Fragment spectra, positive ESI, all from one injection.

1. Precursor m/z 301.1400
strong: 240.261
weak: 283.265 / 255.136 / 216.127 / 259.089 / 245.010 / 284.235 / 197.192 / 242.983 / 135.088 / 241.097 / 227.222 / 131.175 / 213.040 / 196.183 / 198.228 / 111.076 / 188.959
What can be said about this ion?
Tentative composition C16H22NaO4+. A better scan would help confirm this. Elutes at 17.8 min.

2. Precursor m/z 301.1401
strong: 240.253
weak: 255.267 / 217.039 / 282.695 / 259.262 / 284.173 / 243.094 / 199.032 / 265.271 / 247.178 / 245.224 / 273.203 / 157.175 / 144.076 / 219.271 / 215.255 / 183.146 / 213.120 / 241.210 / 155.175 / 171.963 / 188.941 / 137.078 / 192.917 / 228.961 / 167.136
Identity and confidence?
Tentative composition C16H22NaO4+. A better scan would help confirm this. Elutes at 18.0 min.

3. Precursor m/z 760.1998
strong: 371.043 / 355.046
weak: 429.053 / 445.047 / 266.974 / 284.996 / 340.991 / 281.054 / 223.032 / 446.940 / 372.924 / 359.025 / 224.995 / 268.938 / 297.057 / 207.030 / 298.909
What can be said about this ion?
Reads as siloxane background ion. A better scan would help confirm this. (p = 0.93). Elutes at 17.8 min.

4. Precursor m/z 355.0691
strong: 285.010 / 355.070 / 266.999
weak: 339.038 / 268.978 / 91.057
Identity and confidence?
Reads as siloxane background ion. (p = 0.95). Elutes at 17.6 min.

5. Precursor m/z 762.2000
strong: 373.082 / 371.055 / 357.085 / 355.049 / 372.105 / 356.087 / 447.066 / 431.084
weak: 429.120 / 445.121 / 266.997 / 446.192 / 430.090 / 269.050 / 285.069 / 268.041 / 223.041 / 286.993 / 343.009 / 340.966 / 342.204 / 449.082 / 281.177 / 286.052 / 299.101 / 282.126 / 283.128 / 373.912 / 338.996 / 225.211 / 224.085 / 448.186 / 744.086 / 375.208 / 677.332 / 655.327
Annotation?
Reads as siloxane background ion. A better scan would help confirm this. (p = 0.93). Elutes at 17.8 min.

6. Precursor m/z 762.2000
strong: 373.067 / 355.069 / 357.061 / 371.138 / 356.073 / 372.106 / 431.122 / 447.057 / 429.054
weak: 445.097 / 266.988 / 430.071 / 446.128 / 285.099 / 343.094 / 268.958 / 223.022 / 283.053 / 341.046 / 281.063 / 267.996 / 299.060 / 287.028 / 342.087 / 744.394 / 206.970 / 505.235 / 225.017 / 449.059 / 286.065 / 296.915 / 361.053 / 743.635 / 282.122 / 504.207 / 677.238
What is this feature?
Reads as siloxane background ion. A better scan would help confirm this. (p = 0.93). Elutes at 17.6 min.

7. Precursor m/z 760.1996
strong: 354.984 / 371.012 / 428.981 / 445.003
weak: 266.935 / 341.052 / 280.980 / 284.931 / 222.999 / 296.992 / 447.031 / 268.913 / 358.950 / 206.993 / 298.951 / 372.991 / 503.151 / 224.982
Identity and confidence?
Reads as siloxane background ion. A better scan would help confirm this. (p = 0.93). Elutes at 17.6 min.

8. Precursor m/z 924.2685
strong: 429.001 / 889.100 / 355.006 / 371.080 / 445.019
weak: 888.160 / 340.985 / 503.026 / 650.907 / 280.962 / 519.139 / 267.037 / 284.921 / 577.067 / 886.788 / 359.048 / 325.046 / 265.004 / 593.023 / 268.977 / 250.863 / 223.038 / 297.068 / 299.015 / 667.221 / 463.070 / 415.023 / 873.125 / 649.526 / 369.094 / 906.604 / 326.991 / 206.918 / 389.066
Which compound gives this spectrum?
Reads as siloxane background ion. A better scan would help confirm this. (p = 0.93). Elutes at 17.7 min.

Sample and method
Acquired on: LTQ Velos ETD
Run type: blank
Method: LC-MS/MS lipidomics, positive mode
Dataset: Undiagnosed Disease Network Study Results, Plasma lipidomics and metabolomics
